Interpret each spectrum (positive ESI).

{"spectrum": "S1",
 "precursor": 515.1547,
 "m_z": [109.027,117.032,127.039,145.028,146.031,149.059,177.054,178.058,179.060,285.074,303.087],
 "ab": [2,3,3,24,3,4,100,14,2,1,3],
 "assignment": ["","","","C9H5O2+","","","C10H9O3+","","","",""]}
Assignment: Ion formula probably C26H27O11+. Likely class: Cinnamic acids and derivatives. Estimated probability 0.90. Eluted at 260 s.

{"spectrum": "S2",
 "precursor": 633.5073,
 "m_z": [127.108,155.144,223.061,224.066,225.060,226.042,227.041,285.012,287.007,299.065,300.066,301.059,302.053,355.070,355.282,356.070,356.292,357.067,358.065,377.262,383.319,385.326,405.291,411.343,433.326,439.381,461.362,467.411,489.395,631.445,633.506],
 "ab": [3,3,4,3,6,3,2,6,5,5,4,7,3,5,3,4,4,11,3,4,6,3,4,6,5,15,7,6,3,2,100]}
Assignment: The ion is C37H70NaO6+. This scan alone may not settle the call. Eluted at 571 s.

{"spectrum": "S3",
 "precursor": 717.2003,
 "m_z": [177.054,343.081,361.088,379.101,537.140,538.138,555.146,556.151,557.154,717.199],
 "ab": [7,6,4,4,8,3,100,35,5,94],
 "assignment": ["C10H9O3+","C18H15O7+","","","","","C26H28NaO12+ loss of C6H10O5","","","C32H38NaO17+ precursor"]}
Assignment: [M+Na]+ of C32H38O17; a weak lead is helonioside A, COc1cc(C=CC(=O)OCC2OC(CO)(OC3OC(CO)C(O)C(O)C3O)C(OC(=O)C=Cc3ccc(O)c(OC)c3)C2O)ccc1O or something close to it. Estimated probability 0.62. Eluted at 260 s.

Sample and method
Source given for the study: food metagenome
MS platform: maXis
This injection: extract: ethanol-water (9:1); material: beverage; setting: liquid; method: C18 reverse phase UHPLC, ESI positive, Bruker maXis impact HD; food category: beverage_nonalcoholic
Study: GFOP - Food - Beverage - Data set 1
Tags: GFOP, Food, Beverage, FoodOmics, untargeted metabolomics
